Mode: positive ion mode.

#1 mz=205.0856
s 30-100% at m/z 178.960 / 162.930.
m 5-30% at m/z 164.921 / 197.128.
Likely inorganic or metal-containing ion. This scan alone may not settle the call. RT 384 s.

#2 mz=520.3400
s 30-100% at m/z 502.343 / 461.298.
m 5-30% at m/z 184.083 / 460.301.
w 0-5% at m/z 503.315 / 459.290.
Tentative composition C26H51NO7P+. This scan alone may not settle the call. Some main peaks are unassigned, so the spectrum may be mixed. RT 435 s.

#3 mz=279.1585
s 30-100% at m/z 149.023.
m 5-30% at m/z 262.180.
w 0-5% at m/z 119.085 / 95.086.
Tentatively Dibutyl phthalate, CCCCOC(=O)c1ccccc1C(=O)OCCCC or a related isomer (C16H22O4, [M+H]+). Likely class: Benzene and substituted derivatives. RT 366 s.
Peak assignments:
- 119.085 C9H11+
- 149.023 C8H5O3+
Ranked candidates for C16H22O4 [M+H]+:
- Dibutyl phthalate, CCCCOC(=O)c1ccccc1C(=O)OCCCC 0.51
- Diisobutyl phthalate, CC(C)COC(=O)c1ccccc1C(=O)OCC(C)C 0.07
- MEHP, CCCCC(CC)COC(=O)c1ccccc1C(=O)O 0.05
- other 0.37

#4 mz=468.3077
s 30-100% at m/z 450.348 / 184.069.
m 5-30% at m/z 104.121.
The ion is C22H47NO7P+. Some main peaks are unassigned, so the spectrum may be mixed. RT 378 s.

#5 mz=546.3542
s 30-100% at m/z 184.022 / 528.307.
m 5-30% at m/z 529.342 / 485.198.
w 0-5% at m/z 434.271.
Tentative composition C28H53NO7P+. This scan alone may not settle the call. Some main peaks are unassigned, so the spectrum may be mixed. RT 422 s.

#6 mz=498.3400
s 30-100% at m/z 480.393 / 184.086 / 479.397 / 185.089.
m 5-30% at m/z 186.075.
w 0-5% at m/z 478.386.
Tentative composition C27H48NO7+. This scan alone may not settle the call. Some main peaks are unassigned, so the spectrum may be mixed. RT 439 s.

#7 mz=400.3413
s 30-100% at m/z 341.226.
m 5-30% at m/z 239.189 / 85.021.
Tentative composition C23H46NO4+. Some main peaks are unassigned, so the spectrum may be mixed. RT 434 s.

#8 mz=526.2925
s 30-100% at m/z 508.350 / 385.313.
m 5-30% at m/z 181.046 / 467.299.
Tentative composition C30H36N7O2+. This scan alone may not settle the call. Some main peaks are unassigned, so the spectrum may be mixed. RT 407 s.

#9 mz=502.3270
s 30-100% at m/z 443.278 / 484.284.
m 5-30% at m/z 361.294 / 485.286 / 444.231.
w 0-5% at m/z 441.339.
Tentative composition C26H49NO6P+. This scan alone may not settle the call. RT 412 s.

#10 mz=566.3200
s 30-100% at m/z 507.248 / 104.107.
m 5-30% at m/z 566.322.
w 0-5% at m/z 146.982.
Likely the lipid LPC 20:4 (C28H50NO7P, [M+Na]+). RT 400 s.
Peak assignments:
- 104.107 C5H14NO+
- 146.982 C2H5NaO4P+
- 507.248 C25H41NaO7P+ loss of C3H9N
- 566.322 precursor

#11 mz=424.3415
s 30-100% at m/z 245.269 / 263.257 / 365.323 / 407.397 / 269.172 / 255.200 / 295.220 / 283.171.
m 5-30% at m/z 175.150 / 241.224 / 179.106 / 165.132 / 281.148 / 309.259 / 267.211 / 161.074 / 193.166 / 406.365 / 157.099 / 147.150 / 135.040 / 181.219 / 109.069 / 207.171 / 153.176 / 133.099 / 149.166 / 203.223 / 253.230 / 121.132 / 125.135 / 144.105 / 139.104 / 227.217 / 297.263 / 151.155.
Tentative composition C25H46NO4+. This scan alone may not settle the call. RT 398 s.

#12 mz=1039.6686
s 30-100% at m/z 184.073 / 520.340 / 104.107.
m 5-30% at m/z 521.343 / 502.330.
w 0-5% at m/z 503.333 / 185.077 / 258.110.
Tentative composition C52H101N2O14P2+. Likely class: Glycerophospholipids. RT 411 s.
Peak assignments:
- 104.107 C5H14NO+
- 184.073 C5H15NO4P+

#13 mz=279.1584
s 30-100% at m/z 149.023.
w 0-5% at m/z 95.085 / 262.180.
Tentatively Dibutyl phthalate, CCCCOC(=O)c1ccccc1C(=O)OCCCC or a related isomer (C16H22O4, [M+H]+). Likely class: Benzene and substituted derivatives. RT 437 s.
Peak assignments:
- 95.085 C7H11+
- 149.023 C8H5O3+
Ranked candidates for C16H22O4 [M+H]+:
- Dibutyl phthalate, CCCCOC(=O)c1ccccc1C(=O)OCCCC 0.52
- Diisobutyl phthalate, CC(C)COC(=O)c1ccccc1C(=O)OCC(C)C 0.07
- MEHP, CCCCC(CC)COC(=O)c1ccccc1C(=O)O 0.05
- other 0.36

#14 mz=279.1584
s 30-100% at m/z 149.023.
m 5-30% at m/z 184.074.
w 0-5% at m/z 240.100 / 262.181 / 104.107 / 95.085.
Tentatively Dibutyl phthalate, CCCCOC(=O)c1ccccc1C(=O)OCCCC or a related isomer (C16H22O4, [M+H]+). Likely class: Benzene and substituted derivatives. RT 416 s.
Peak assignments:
- 149.023 C8H5O3+
Ranked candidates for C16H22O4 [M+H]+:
- Dibutyl phthalate, CCCCOC(=O)c1ccccc1C(=O)OCCCC 0.51
- Diisobutyl phthalate, CC(C)COC(=O)c1ccccc1C(=O)OCC(C)C 0.07
- MEHP, CCCCC(CC)COC(=O)c1ccccc1C(=O)O 0.05
- other 0.37

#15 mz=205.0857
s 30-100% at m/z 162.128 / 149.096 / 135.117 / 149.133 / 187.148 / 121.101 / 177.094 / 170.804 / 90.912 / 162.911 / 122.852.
Tentative composition C12H13O3+. This scan alone may not settle the call. RT 445 s.

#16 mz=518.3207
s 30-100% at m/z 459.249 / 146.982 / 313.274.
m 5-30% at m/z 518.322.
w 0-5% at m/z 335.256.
A weak lead: LPC 16:0, C24H50NO7P, [M+Na]+. RT 432 s.
Peak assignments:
- 146.982 C2H5NaO4P+
- 313.274 C19H37O3+
- 459.249 C21H41NaO7P+ loss of C3H9N
- 518.322 precursor

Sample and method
Acquired on: LTQ Velos ETD
Sample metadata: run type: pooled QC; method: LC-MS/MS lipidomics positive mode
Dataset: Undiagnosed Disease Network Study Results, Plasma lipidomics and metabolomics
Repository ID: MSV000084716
